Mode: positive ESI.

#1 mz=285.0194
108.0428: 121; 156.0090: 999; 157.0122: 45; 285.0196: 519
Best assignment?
[M+H]+ of C10H9ClN4O2S; best candidate, uncertain: Sulfachloropyridazine, Nc1ccc(S(=O)(=O)Nc2ccc(Cl)nn2)cc1. Confidence 0.63. Retention 2.3 min.
Chance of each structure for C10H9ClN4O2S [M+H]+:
- Sulfachloropyridazine, Nc1ccc(S(=O)(=O)Nc2ccc(Cl)nn2)cc1 0.63
- none of these 0.37

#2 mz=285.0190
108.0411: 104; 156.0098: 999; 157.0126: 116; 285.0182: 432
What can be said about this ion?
Likely Sulfachloropyridazine, Nc1ccc(S(=O)(=O)Nc2ccc(Cl)nn2)cc1 (C10H9ClN4O2S, [M+H]+). Likely class: Benzene and substituted derivatives. Confidence 0.89. Retention 2.3 min.
Chance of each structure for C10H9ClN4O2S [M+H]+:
- Sulfachloropyridazine, Nc1ccc(S(=O)(=O)Nc2ccc(Cl)nn2)cc1 0.89
- Sulfaclozine, Nc1ccc(S(=O)(=O)Nc2cncc(Cl)n2)cc1 0.04
- none of these 0.07

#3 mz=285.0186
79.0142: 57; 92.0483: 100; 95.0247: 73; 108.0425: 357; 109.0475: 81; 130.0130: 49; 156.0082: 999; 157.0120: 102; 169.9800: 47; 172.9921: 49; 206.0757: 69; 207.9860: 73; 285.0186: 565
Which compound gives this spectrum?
Likely Sulfachloropyridazine, Nc1ccc(S(=O)(=O)Nc2ccc(Cl)nn2)cc1 (C10H9ClN4O2S, [M+H]+). Likely class: Benzene and substituted derivatives. Confidence 0.89. Retention 2.1 min.
Peak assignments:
- 92.0483 = C6H6N+
- 172.9921 = C6H6ClN2S+
- 285.0186 = C10H10ClN4O2S+ (precursor)
Chance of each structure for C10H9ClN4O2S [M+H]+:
- Sulfachloropyridazine, Nc1ccc(S(=O)(=O)Nc2ccc(Cl)nn2)cc1 0.89
- Sulfaclozine, Nc1ccc(S(=O)(=O)Nc2cncc(Cl)n2)cc1 0.04
- none of these 0.07

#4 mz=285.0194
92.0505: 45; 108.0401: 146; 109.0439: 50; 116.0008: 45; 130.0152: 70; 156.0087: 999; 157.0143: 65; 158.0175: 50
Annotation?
Likely Sulfachloropyridazine, Nc1ccc(S(=O)(=O)Nc2ccc(Cl)nn2)cc1 (C10H9ClN4O2S, [M+H]+). Likely class: Benzene and substituted derivatives. Confidence 0.90. Retention 2.1 min.
Peak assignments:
- 92.0505 = C6H6N+
- 116.0008 = C3H3ClN3+
- 130.0152 = C4H5ClN3+
Chance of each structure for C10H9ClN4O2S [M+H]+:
- Sulfachloropyridazine, Nc1ccc(S(=O)(=O)Nc2ccc(Cl)nn2)cc1 0.90
- Sulfaclozine, Nc1ccc(S(=O)(=O)Nc2cncc(Cl)n2)cc1 0.04
- none of these 0.06

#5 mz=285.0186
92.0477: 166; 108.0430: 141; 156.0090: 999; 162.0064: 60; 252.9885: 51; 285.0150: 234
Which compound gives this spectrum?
Likely Sulfachloropyridazine, Nc1ccc(S(=O)(=O)Nc2ccc(Cl)nn2)cc1 (C10H9ClN4O2S, [M+H]+). Likely class: Benzene and substituted derivatives. Confidence 0.89. Retention 2.1 min.
Peak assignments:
- 162.0064 = C4H5ClN3O2+
Chance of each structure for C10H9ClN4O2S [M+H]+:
- Sulfachloropyridazine, Nc1ccc(S(=O)(=O)Nc2ccc(Cl)nn2)cc1 0.89
- Sulfaclozine, Nc1ccc(S(=O)(=O)Nc2cncc(Cl)n2)cc1 0.04
- none of these 0.07

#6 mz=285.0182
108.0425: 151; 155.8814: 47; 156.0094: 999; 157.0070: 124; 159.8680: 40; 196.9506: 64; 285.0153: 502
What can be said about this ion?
Formula candidates: C10H9N2O6S+ (score 0.35, explains 67%). Retention 2.1 min.

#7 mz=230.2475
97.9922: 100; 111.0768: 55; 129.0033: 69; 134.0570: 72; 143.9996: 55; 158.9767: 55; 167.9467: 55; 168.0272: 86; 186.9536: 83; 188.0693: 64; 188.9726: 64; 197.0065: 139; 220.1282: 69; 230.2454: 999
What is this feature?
Ion formula probably C14H32NO+. Retention 5.3 min.

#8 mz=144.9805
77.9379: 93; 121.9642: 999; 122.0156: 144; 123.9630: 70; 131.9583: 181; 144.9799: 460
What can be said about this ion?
Ion formula probably C2H7ClO3P+. This scan alone may not settle the call. Some main peaks are unassigned, so the spectrum may be mixed. Retention 8.8 min.

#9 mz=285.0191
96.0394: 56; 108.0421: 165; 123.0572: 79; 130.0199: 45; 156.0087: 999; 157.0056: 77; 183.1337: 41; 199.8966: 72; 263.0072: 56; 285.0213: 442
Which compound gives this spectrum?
Likely Sulfachloropyridazine, Nc1ccc(S(=O)(=O)Nc2ccc(Cl)nn2)cc1 (C10H9ClN4O2S, [M+H]+). Likely class: Benzene and substituted derivatives. Confidence 0.77. Retention 2.1 min.
Chance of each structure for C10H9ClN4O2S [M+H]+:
- Sulfachloropyridazine, Nc1ccc(S(=O)(=O)Nc2ccc(Cl)nn2)cc1 0.77
- Sulfaclozine, Nc1ccc(S(=O)(=O)Nc2cncc(Cl)n2)cc1 0.05
- none of these 0.18

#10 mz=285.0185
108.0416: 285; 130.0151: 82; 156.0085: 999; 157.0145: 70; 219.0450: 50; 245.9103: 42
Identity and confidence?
Likely Sulfachloropyridazine, Nc1ccc(S(=O)(=O)Nc2ccc(Cl)nn2)cc1 (C10H9ClN4O2S, [M+H]+). Likely class: Benzene and substituted derivatives. Confidence 0.88. Retention 2.1 min.
Peak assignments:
- 130.0151 = C4H5ClN3+
Chance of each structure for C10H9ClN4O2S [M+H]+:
- Sulfachloropyridazine, Nc1ccc(S(=O)(=O)Nc2ccc(Cl)nn2)cc1 0.88
- Sulfaclozine, Nc1ccc(S(=O)(=O)Nc2cncc(Cl)n2)cc1 0.04
- none of these 0.08

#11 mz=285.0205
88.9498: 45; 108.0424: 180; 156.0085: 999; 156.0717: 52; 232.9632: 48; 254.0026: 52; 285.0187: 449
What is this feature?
[M+H]+ of C10H9ClN4O2S; best candidate, uncertain: Sulfachloropyridazine, Nc1ccc(S(=O)(=O)Nc2ccc(Cl)nn2)cc1. Likely class: Benzene and substituted derivatives. Confidence 0.57. Retention 2.3 min.
Chance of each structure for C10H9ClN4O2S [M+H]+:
- Sulfachloropyridazine, Nc1ccc(S(=O)(=O)Nc2ccc(Cl)nn2)cc1 0.57
- Sulfaclozine, Nc1ccc(S(=O)(=O)Nc2cncc(Cl)n2)cc1 0.34
- sulfachlorpyrazine, Nc1ccc(S(=O)(=O)Nc2cnc(Cl)cn2)cc1 0.03
- none of these 0.06

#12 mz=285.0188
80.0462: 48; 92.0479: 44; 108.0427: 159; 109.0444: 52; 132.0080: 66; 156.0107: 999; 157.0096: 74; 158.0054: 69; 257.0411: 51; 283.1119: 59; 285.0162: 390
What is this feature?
Likely Sulfachloropyridazine, Nc1ccc(S(=O)(=O)Nc2ccc(Cl)nn2)cc1 (C10H9ClN4O2S, [M+H]+). Likely class: Benzene and substituted derivatives. Confidence 0.88. Retention 2.2 min.
Peak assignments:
- 92.0479 = C6H6N+
- 156.0107 = C6H6NO2S+
Chance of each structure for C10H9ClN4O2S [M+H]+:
- Sulfachloropyridazine, Nc1ccc(S(=O)(=O)Nc2ccc(Cl)nn2)cc1 0.88
- Sulfaclozine, Nc1ccc(S(=O)(=O)Nc2cncc(Cl)n2)cc1 0.04
- none of these 0.08

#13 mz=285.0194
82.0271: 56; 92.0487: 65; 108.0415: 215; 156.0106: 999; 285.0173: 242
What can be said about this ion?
Likely Sulfachloropyridazine, Nc1ccc(S(=O)(=O)Nc2ccc(Cl)nn2)cc1 (C10H9ClN4O2S, [M+H]+). Likely class: Benzene and substituted derivatives. Confidence 0.88. Retention 2.1 min.
Peak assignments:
- 92.0487 = C6H6N+
- 156.0106 = C6H6NO2S+
- 285.0173 = C10H10ClN4O2S+ (precursor)
Chance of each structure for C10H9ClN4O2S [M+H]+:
- Sulfachloropyridazine, Nc1ccc(S(=O)(=O)Nc2ccc(Cl)nn2)cc1 0.88
- Sulfaclozine, Nc1ccc(S(=O)(=O)Nc2cncc(Cl)n2)cc1 0.04
- none of these 0.08

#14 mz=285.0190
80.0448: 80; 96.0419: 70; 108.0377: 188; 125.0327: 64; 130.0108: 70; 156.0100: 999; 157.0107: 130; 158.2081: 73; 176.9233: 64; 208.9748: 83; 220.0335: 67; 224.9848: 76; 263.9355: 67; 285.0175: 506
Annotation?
[M+H]+ of C10H9ClN4O2S; best candidate, uncertain: Sulfachloropyridazine, Nc1ccc(S(=O)(=O)Nc2ccc(Cl)nn2)cc1. Confidence 0.62. Retention 2.0 min.
Peak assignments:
- 156.0100 = C6H6NO2S+
- 285.0175 = C10H10ClN4O2S+ (precursor)
Chance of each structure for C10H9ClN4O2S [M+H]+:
- Sulfachloropyridazine, Nc1ccc(S(=O)(=O)Nc2ccc(Cl)nn2)cc1 0.62
- none of these 0.38

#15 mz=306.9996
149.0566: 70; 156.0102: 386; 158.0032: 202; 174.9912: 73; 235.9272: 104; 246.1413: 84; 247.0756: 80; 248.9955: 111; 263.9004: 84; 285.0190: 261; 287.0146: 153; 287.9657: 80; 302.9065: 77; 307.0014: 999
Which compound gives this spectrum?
The ion is C10H9ClN4NaO2S+. This ion alone may not settle the call. Retention 2.2 min.

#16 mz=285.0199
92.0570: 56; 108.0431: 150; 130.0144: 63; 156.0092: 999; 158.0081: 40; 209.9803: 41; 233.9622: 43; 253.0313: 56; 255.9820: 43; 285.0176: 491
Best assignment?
[M+H]+ of C10H9ClN4O2S; best candidate, uncertain: Sulfaclozine, Nc1ccc(S(=O)(=O)Nc2cncc(Cl)n2)cc1. Likely class: Benzene and substituted derivatives. Confidence 0.57. Retention 1.9 min.
Peak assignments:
- 108.0431 = C6H6NO+
- 285.0176 = C10H10ClN4O2S+ (precursor)
Chance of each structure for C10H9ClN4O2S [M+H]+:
- Sulfaclozine, Nc1ccc(S(=O)(=O)Nc2cncc(Cl)n2)cc1 0.57
- Sulfachloropyridazine, Nc1ccc(S(=O)(=O)Nc2ccc(Cl)nn2)cc1 0.37
- none of these 0.06

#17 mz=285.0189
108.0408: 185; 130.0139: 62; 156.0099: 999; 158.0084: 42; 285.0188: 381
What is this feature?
[M+H]+ of C10H9ClN4O2S: Sulfachloropyridazine, Nc1ccc(S(=O)(=O)Nc2ccc(Cl)nn2)cc1, or an isomer much like it. Likely class: Benzene and substituted derivatives. This scan alone may not settle the call. Confidence 0.91. Retention 2.2 min.
Chance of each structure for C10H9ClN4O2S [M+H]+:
- Sulfachloropyridazine, Nc1ccc(S(=O)(=O)Nc2ccc(Cl)nn2)cc1 0.30
- Sulfaclozine, Nc1ccc(S(=O)(=O)Nc2cncc(Cl)n2)cc1 0.15
- none of these 0.55

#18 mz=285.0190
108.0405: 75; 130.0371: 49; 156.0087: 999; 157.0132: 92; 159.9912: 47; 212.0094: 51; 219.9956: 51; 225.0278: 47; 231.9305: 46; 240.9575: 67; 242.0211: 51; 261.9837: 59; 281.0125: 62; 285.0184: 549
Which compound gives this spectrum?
[M+H]+ of C10H9ClN4O2S; best candidate, uncertain: Sulfachloropyridazine, Nc1ccc(S(=O)(=O)Nc2ccc(Cl)nn2)cc1. Likely class: Benzene and substituted derivatives. Confidence 0.57. Retention 1.9 min.
Peak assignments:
- 159.9912 = C4H3ClN3O2+
- 285.0184 = C10H10ClN4O2S+ (precursor)
Chance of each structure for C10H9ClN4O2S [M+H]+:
- Sulfachloropyridazine, Nc1ccc(S(=O)(=O)Nc2ccc(Cl)nn2)cc1 0.57
- Sulfaclozine, Nc1ccc(S(=O)(=O)Nc2cncc(Cl)n2)cc1 0.22
- none of these 0.21

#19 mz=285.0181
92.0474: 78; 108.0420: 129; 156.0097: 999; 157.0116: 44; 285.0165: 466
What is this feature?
Likely Sulfachloropyridazine, Nc1ccc(S(=O)(=O)Nc2ccc(Cl)nn2)cc1 (C10H9ClN4O2S, [M+H]+). Likely class: Benzene and substituted derivatives. Confidence 0.73. Retention 2.2 min.
Chance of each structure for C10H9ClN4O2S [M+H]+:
- Sulfachloropyridazine, Nc1ccc(S(=O)(=O)Nc2ccc(Cl)nn2)cc1 0.73
- Sulfaclozine, Nc1ccc(S(=O)(=O)Nc2cncc(Cl)n2)cc1 0.09
- none of these 0.18

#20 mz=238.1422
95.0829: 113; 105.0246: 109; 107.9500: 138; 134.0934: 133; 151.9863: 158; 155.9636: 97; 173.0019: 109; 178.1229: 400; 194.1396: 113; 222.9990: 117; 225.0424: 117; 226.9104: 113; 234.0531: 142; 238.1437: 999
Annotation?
The ion is C13H20NO3+. This scan alone may not settle the call. Retention 4.8 min.

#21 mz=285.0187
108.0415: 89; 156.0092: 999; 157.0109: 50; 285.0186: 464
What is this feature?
Likely Sulfachloropyridazine, Nc1ccc(S(=O)(=O)Nc2ccc(Cl)nn2)cc1 (C10H9ClN4O2S, [M+H]+). Likely class: Benzene and substituted derivatives. Confidence 0.89. Retention 2.2 min.
Chance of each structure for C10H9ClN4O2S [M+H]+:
- Sulfachloropyridazine, Nc1ccc(S(=O)(=O)Nc2ccc(Cl)nn2)cc1 0.89
- Sulfaclozine, Nc1ccc(S(=O)(=O)Nc2cncc(Cl)n2)cc1 0.04
- none of these 0.07

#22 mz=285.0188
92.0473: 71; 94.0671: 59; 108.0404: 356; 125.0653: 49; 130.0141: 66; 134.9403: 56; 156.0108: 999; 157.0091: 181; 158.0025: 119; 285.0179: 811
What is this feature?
[M+H]+ of C10H9ClN4O2S; best candidate, uncertain: Sulfaclozine, Nc1ccc(S(=O)(=O)Nc2cncc(Cl)n2)cc1. Likely class: Benzene and substituted derivatives. This scan alone may not settle the call. Confidence 0.54. Retention 2.2 min.
Peak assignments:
- 134.9403 = C2ClN2OS+
- 156.0108 = C6H6NO2S+
- 158.0025 = C4H4N3O2S+
- 285.0179 = C10H10ClN4O2S+ (precursor)
Chance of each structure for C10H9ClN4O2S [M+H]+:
- Sulfaclozine, Nc1ccc(S(=O)(=O)Nc2cncc(Cl)n2)cc1 0.54
- Sulfachloropyridazine, Nc1ccc(S(=O)(=O)Nc2ccc(Cl)nn2)cc1 0.29
- none of these 0.17

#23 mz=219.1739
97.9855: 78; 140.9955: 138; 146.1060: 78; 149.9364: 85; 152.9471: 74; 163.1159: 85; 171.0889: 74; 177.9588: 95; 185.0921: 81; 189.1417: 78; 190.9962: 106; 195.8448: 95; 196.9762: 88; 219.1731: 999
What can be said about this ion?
Ion formula probably C15H23O+. This scan alone may not settle the call. Retention 7.6 min.

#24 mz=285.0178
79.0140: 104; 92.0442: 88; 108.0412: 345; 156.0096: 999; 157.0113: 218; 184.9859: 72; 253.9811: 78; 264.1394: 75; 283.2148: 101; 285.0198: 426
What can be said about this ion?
[M+H]+ of C10H9ClN4O2S; best candidate, uncertain: Sulfachloropyridazine, Nc1ccc(S(=O)(=O)Nc2ccc(Cl)nn2)cc1. Confidence 0.63. Retention 2.0 min.
Peak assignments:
- 184.9859 = C5H2ClN4O2+
- 285.0198 = C10H10ClN4O2S+ (precursor)
Chance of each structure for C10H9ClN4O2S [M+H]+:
- Sulfachloropyridazine, Nc1ccc(S(=O)(=O)Nc2ccc(Cl)nn2)cc1 0.63
- none of these 0.37

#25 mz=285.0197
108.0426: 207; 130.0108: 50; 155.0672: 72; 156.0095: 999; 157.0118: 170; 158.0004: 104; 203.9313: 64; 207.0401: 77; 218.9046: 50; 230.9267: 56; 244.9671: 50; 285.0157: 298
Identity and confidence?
[M+H]+ of C10H9ClN4O2S; best candidate, uncertain: Sulfachloropyridazine, Nc1ccc(S(=O)(=O)Nc2ccc(Cl)nn2)cc1. Confidence 0.64. Retention 2.0 min.
Chance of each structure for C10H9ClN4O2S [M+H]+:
- Sulfachloropyridazine, Nc1ccc(S(=O)(=O)Nc2ccc(Cl)nn2)cc1 0.64
- none of these 0.36

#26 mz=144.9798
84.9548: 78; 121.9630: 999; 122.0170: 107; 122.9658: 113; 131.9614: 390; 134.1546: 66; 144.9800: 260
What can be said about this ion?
Likely inorganic or metal-containing ion. This scan alone may not settle the call. Confidence 0.54. Retention 8.8 min.

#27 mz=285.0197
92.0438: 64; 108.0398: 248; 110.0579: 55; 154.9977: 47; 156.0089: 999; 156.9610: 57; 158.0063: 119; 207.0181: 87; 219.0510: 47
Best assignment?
Likely Sulfachloropyridazine, Nc1ccc(S(=O)(=O)Nc2ccc(Cl)nn2)cc1 (C10H9ClN4O2S, [M+H]+). Likely class: Benzene and substituted derivatives. Confidence 0.87. Retention 2.1 min.
Peak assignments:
- 156.9610 = C5H2ClN2S+
Chance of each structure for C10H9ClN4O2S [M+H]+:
- Sulfachloropyridazine, Nc1ccc(S(=O)(=O)Nc2ccc(Cl)nn2)cc1 0.87
- Sulfaclozine, Nc1ccc(S(=O)(=O)Nc2cncc(Cl)n2)cc1 0.04
- none of these 0.09

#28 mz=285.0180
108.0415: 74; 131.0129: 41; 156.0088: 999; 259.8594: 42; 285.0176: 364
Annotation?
[M+H]+ of C10H9ClN4O2S; best candidate, uncertain: Sulfaclozine, Nc1ccc(S(=O)(=O)Nc2cncc(Cl)n2)cc1. Likely class: Benzene and substituted derivatives. This scan alone may not settle the call. Confidence 0.53. Retention 2.0 min.
Chance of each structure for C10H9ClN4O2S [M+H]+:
- Sulfaclozine, Nc1ccc(S(=O)(=O)Nc2cncc(Cl)n2)cc1 0.53
- Sulfachloropyridazine, Nc1ccc(S(=O)(=O)Nc2ccc(Cl)nn2)cc1 0.33
- none of these 0.14

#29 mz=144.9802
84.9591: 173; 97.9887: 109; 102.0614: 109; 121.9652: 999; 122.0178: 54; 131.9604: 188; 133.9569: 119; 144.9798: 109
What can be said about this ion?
Ion formula probably C2H7ClO3P+. This scan alone may not settle the call. Some main peaks are unassigned, so the spectrum may be mixed. Retention 8.5 min.

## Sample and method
MS platform: maXis 4G
Run type: blank
Study: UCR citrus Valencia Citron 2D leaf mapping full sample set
